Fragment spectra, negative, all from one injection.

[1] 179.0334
strong (>30%): 135.043 [C8H7O2- (loss of CO2)] 179.033 [C9H7O4- precursor]
ID: Ion C9H7O4-, likely [M-H]- of C9H8O4; structure open. This scan alone may not settle the call. Confidence 0.91. RT 2.3 min. Energy setting: 30.
Possible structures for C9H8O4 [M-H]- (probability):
  Caffeic acid, O=C(O)C=Cc1ccc(O)c(O)c1: 31%
  Umbellic acid, O=C(O)C=Cc1ccc(O)cc1O: 5%
  2,5-Dihydroxycinnamic acid, O=C(O)C=Cc1cc(O)ccc1O: 3%
  2,3-Dihydroxycinnamic acid, O=C(O)C=Cc1cccc(O)c1O: 3%
  something else: 58%

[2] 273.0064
strong (>30%): 178.025 [C9H6O4-•] 193.049 [C10H9O4- (loss of SO3)] 273.007 [C10H9O7S- precursor]
ID: Ion C10H9O7S-, likely [M-H]- of C10H10O7S; structure open. Confidence 0.87. RT 2.3 min. Energy setting: 30.
Possible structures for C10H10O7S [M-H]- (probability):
  ferulic acid 4-sulfate, COc1cc(C=CC(=O)O)ccc1OS(=O)(=O)O: 13%
  methyl 3-(4-hydroxy-3-sulfooxyphenyl)prop-2-enoate, COC(=O)C=Cc1ccc(O)c(OS(=O)(=O)O)c1: 6%
  methyl 3-(3-hydroxy-4-sulfooxyphenyl)prop-2-enoate, COC(=O)C=Cc1ccc(OS(=O)(=O)O)c(O)c1: 4%
  Isoferulic acid 3-sulfate, COc1ccc(C=CC(=O)O)cc1OS(=O)(=O)O: 3%
  something else: 74%

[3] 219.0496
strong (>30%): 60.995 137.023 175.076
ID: Best ion formula, uncertain: C8H11O7-. RT 2.3 min. Energy setting: 30.

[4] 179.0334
strong (>30%): 135.043 [C8H7O2- (loss of CO2)] 179.033 [C9H7O4- precursor]
weak (<5%): 135.068
ID: Ion C9H7O4-, likely [M-H]- of C9H8O4; structure open. This scan alone may not settle the call. Confidence 0.91. RT 2.4 min. Energy setting: 30.
Possible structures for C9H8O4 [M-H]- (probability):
  Caffeic acid, O=C(O)C=Cc1ccc(O)c(O)c1: 31%
  Umbellic acid, O=C(O)C=Cc1ccc(O)cc1O: 5%
  2,5-Dihydroxycinnamic acid, O=C(O)C=Cc1cc(O)ccc1O: 3%
  2,3-Dihydroxycinnamic acid, O=C(O)C=Cc1cccc(O)c1O: 3%
  something else: 58%

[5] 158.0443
strong (>30%): 114.054 [C5H8NO2- (loss of CO2)]
medium (5-30%): 86.060 [C4H8NO- (loss of C2O3)] 99.924
weak (<5%): 59.979 60.017 77.102
ID: Ion C6H8NO4-, likely [M-H]- of C6H9NO4; structure open. Confidence 0.79. RT 2.4 min. Energy setting: 30.
Possible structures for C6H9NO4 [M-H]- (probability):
  2-(2-oxopropanoylamino)propanoic acid, CC(=O)C(=O)NC(C)C(=O)O: 30%
  something else: 70%

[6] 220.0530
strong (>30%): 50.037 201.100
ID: Best ion formula, uncertain: C8H11O7-. What was isolated is the M+1 isotope of that ion. RT 2.4 min. Energy setting: 30.

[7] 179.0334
strong (>30%): 135.043 [C8H7O2- (loss of CO2)] 179.033 [C9H7O4- precursor]
weak (<5%): 135.074
ID: Ion C9H7O4-, likely [M-H]- of C9H8O4; structure open. This scan alone may not settle the call. Confidence 0.91. RT 2.4 min. Energy setting: 30.
Possible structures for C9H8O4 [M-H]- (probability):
  Caffeic acid, O=C(O)C=Cc1ccc(O)c(O)c1: 31%
  Umbellic acid, O=C(O)C=Cc1ccc(O)cc1O: 5%
  2,5-Dihydroxycinnamic acid, O=C(O)C=Cc1cc(O)ccc1O: 3%
  2,3-Dihydroxycinnamic acid, O=C(O)C=Cc1cccc(O)c1O: 3%
  something else: 58%

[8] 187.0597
strong (>30%): 73.028 [C3H5O2- (loss of C5H6O3)] 97.028 [C5H5O2- (loss of C3H6O3)] 143.070 [C7H11O3- (loss of CO2)] 187.060 [C8H11O5- precursor]
medium (5-30%): 69.033 [C4H5O- (loss of C4H6O4)] 99.924 115.019 125.059 [C7H9O2- (loss of CH2O3)] 125.095
weak (<5%): 99.080 [C6H11O- (loss of C2O4)] 100.980
ID: Ion C8H11O5-, likely [M-H]- of C8H12O5; structure open. This scan alone may not settle the call. Confidence 0.85. RT 2.5 min. Energy setting: 30.

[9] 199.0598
strong (>30%): 59.012 [C2H3O2- (loss of C7H8O3)] 85.028 [C4H5O2- (loss of C5H6O3)] 111.080 [C7H11O- (loss of C2O4)] 155.070 [C8H11O3- (loss of CO2)] 199.060 [C9H11O5- precursor]
medium (5-30%): 69.033 [C4H5O- (loss of C5H6O4)] 95.049 [C6H7O- (loss of C3H4O4)] 111.008 [C5H3O3- (loss of C4H8O2)] 137.059 [C8H9O2- (loss of CH2O3)]
weak (<5%): 60.979
ID: Best ion formula, uncertain: C9H11O5-. Confidence 0.50. The spectrum may be mixed. RT 2.5 min. Energy setting: 30.

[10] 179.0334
strong (>30%): 135.043 [C8H7O2- (loss of CO2)] 179.034 [C9H7O4- precursor]
ID: Ion C9H7O4-, likely [M-H]- of C9H8O4; structure open. This scan alone may not settle the call. Confidence 0.84. RT 2.5 min. Energy setting: 30.
Possible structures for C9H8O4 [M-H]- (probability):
  Caffeic acid, O=C(O)C=Cc1ccc(O)c(O)c1: 28%
  COC(=O)c1ccc(C(=O)O)cc1: 3%
  something else: 69%

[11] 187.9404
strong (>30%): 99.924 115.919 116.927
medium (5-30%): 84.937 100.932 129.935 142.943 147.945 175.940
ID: Reads as inorganic or metal-containing ion. Confidence 0.80. RT 2.5 min. Energy setting: 30.

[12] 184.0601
strong (>30%): 112.075 [C6H10NO- (loss of C2O3)] 184.059 [C8H10NO4- precursor]
medium (5-30%): 84.044 [C4H6NO- (loss of C4H4O3)] 140.070 [C7H10NO2- (loss of CO2)]
weak (<5%): 50.937 66.094 83.032 119.052
ID: Best ion formula, uncertain: C8H10NO4-. Possibly formed in the source. Confidence 0.70. RT 2.6 min. Energy setting: 30.

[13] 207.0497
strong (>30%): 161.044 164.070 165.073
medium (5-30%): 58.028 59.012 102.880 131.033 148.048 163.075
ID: The ion is C7H11O7-. This scan alone may not settle the call. Some main peaks are unassigned, so the spectrum may be mixed. RT 2.6 min. Energy setting: 30.

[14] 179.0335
strong (>30%): 135.043 [C8H7O2- (loss of CO2)] 179.033 [C9H7O4- precursor]
ID: Ion C9H7O4-, likely [M-H]- of C9H8O4; structure open. This scan alone may not settle the call. Confidence 0.84. RT 2.6 min. Energy setting: 30.
Possible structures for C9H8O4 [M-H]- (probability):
  Caffeic acid, O=C(O)C=Cc1ccc(O)c(O)c1: 28%
  COC(=O)c1ccc(C(=O)O)cc1: 3%
  something else: 69%

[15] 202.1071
strong (>30%): 202.107 [C9H16NO4- precursor]
medium (5-30%): 130.086 [C6H12NO2- (loss of C3H4O2)] 158.116 [C8H16NO2- (loss of CO2)]
weak (<5%): 104.050 [C7H6N- (loss of C2H10O4)] 159.841
ID: Ion C9H16NO4-, likely [M-H]- of C9H17NO4; structure open. Confidence 0.82. RT 2.6 min. Energy setting: 30.

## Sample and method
Species: Homo sapiens
Acquired on: Thermo Q Exactive Plus Orbitrap
Study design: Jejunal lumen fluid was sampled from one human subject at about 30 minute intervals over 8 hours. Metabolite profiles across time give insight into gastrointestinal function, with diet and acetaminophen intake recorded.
Sample: time: time point 14; method: HILIC, negative mode; material: jejunum lumen supernatant; factor: Time point 14
Dataset: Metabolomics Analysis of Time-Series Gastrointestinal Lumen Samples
